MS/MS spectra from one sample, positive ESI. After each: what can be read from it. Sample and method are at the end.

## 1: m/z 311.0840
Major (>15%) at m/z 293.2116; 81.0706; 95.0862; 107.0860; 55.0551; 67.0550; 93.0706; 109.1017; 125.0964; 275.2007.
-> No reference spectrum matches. No formula scored well. By mass alone: 109.1017 C8H13+, 107.0860 C8H11+, 95.0862 C7H11+, 93.0706 C7H9+, 81.0706 C6H9+, 67.0550 C5H7+, 55.0551 C4H7+. Elutes at 6.6 min.

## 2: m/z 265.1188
Major (>15%) at m/z 95.0861 [C7H11+]; 81.0706 [C6H9+]; 67.0549 [C5H7+]; 93.0705 [C7H9+]; 99.0445 [C5H7O2+]; 109.1017 [C8H13+]; 247.1330; 121.1016 [C9H13+]; 107.0859 [C8H11+]; 69.0707 [C5H9+].
-> The ion is C13H17N2O4+. This scan alone may not settle the call. Elutes at 6.6 min.

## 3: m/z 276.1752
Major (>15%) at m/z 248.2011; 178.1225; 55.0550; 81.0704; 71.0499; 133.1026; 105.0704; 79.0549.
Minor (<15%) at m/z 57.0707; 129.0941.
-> Ion formula probably C20H22N+. This scan alone may not settle the call. Elutes at 6.6 min.

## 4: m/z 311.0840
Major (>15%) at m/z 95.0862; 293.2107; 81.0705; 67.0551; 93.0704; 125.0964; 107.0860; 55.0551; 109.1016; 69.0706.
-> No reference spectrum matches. No formula scored well. By mass alone: 109.1016 C8H13+, 107.0860 C8H11+, 95.0862 C7H11+, 93.0704 C7H9+, 81.0705 C6H9+, 69.0706 C5H9+, 67.0551 C5H7+, 55.0551 C4H7+. Elutes at 6.6 min.

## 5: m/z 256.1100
Major (>15%) at m/z 60.0816 [C3H10N+]; 57.0707 [C4H9+]; 69.0706 [C5H9+]; 55.0550 [C4H7+]; 70.1041; 81.0704 [C6H9+]; 95.0859 [C7H11+]; 74.0607 [C3H8NO+]; 71.0862 [C5H11+]; 67.0549 [C5H7+].
-> C13H19ClNO2+; most likely C13H18ClNO2 as [M+H]+. No structure assigned. This scan alone may not settle the call. Elutes at 6.6 min.

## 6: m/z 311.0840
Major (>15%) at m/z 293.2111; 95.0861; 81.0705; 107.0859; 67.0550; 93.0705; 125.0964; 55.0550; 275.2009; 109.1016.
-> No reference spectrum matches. No formula scored well. By mass alone: 109.1016 C8H13+, 107.0859 C8H11+, 95.0861 C7H11+, 93.0705 C7H9+, 81.0705 C6H9+, 67.0550 C5H7+, 55.0550 C4H7+. Elutes at 6.6 min.

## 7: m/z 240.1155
Major (>15%) at m/z 105.0340 [C7H5O+]; 106.0373; 164.0789; 59.0500 [C3H7O+]; 95.0862 [C7H11+]; 57.0708 [C4H9+]; 81.0707 [C6H9+].
Minor (<15%) at m/z 163.0759; 67.0549 [C5H7+]; 95.0499 [C6H7O+].
-> Ion formula probably C13H19ClNO+. This scan alone may not settle the call. Elutes at 6.6 min.

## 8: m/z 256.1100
Major (>15%) at m/z 60.0816 [C3H10N+]; 57.0707 [C4H9+]; 69.0707 [C5H9+]; 111.0444 [C6H7O2+]; 81.0705 [C6H9+]; 83.0861 [C6H11+]; 71.0862 [C5H11+]; 55.0550 [C4H7+]; 220.2139; 112.0479.
-> C13H19ClNO2+; most likely C13H18ClNO2 as [M+H]+. No structure assigned. This scan alone may not settle the call. Elutes at 6.6 min.

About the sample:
Source given for the study: chemicals
Acquired on: Q Exactive Plus
Material: carnitine
Time: 45 min
Setting: Glass surface
Dose: 1 uM
Study: Swabbing Project Massive Documents data
